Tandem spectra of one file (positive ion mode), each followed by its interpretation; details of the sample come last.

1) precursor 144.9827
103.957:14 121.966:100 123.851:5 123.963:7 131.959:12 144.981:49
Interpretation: Tentative composition C5H2N2NaS+. A better scan would help confirm this. Much of the strong signal is not assigned to this ion. Observed at 9.3 min.

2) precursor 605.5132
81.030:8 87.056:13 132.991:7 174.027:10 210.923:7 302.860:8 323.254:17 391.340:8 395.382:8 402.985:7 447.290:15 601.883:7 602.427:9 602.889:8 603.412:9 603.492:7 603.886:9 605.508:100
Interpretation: Composition C36H70NaO5+; not identified further. Another ion of the same compound would help confirm this. Observed at 9.4 min.

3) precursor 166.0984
125.083:51 149.072:100[C8H9N2O+ (NH3 lost)] 166.100:68
Interpretation: Ion C8H12N3O+, likely [M+H]+ of C8H11N3O; structure open. A better scan would help confirm this. Confidence 0.81. Observed at 9.6 min.

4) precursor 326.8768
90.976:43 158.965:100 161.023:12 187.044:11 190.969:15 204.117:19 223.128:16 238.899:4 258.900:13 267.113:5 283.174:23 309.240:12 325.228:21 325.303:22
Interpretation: Probably not a sample metabolite as such: salt cluster ion, C2H6O6Cl2Na4K+. A better scan would help confirm this. Confidence 0.94. Observed at 9.7 min.

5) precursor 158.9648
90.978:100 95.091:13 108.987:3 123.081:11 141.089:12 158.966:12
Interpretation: Probably not a sample metabolite as such: salt cluster ion, C2H2O4Na3+. A better scan would help confirm this. Confidence 0.95. Observed at 9.7 min.

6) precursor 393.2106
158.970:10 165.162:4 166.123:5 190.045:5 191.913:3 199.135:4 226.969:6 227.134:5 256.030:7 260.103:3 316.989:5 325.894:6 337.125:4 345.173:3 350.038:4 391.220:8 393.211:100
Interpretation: Tentative composition C16H34NaO9+. Another ion of the same compound would help confirm this. Observed at 9.7 min.

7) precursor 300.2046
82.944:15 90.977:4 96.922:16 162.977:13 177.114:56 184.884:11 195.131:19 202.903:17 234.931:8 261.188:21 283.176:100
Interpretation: Tentative composition C12H30NO7+. A better scan would help confirm this. Much of the strong signal is not assigned to this ion. Observed at 9.8 min.

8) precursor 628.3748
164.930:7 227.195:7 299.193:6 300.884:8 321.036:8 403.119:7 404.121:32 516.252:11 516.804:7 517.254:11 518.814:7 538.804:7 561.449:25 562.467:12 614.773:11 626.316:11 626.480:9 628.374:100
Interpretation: Tentatively Bemotrizinol, CCCCC(CC)COc1ccc(-c2nc(-c3ccc(OC)cc3)nc(-c3ccc(OCC(CC)CCCC)cc3O)n2)c(O)c1 (C38H49N3O5, [M+H]+). Observed at 9.9 min.

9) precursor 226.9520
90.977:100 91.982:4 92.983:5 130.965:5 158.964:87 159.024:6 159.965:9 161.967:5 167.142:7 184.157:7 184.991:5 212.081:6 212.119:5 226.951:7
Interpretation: Probably not a sample metabolite as such: salt cluster ion, C3HO4F3Na3+. A better scan would help confirm this. Confidence 0.95. Observed at 9.9 min.

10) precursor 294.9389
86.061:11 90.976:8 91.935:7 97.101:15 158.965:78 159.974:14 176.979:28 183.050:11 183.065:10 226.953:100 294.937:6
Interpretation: Probably not a sample metabolite as such: salt cluster ion, C4H4O8Na5+. A better scan would help confirm this. Confidence 0.94. Observed at 9.9 min.

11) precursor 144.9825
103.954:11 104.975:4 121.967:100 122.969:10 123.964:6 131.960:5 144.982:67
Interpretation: Likely inorganic or metal-containing ion. Confidence 0.80. Observed at 9.9 min.

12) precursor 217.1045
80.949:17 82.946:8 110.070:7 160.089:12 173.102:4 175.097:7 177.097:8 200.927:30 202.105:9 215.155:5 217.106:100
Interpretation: Likely inorganic or metal-containing ion. A better scan would help confirm this. Confidence 0.77. Observed at 9.9 min.

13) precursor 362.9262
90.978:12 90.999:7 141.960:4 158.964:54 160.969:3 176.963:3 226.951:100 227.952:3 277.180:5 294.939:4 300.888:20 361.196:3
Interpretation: Likely inorganic or metal-containing ion. Confidence 0.80. Observed at 9.9 min.

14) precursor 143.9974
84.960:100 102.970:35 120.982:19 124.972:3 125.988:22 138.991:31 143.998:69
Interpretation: Likely inorganic or metal-containing ion. Confidence 0.80. Observed at 10.0 min.

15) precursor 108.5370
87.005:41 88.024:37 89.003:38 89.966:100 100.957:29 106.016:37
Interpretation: Likely inorganic or metal-containing ion. A better scan would help confirm this. Confidence 0.78. Observed at 10.0 min.

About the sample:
Sample origin: Homo sapiens
Acquired on: maXis
Study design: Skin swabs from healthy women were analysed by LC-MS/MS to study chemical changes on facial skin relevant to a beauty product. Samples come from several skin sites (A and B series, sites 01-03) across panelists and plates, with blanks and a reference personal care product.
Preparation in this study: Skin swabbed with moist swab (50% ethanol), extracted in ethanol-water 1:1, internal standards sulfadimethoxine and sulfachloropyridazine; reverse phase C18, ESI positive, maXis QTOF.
Material: facial skin swab
Method: C18 reverse phase, ESI positive, maXis
Clinical group: healthy
Extract: ethanol-water 1:1
Dataset: Shiseido skin samples
Repository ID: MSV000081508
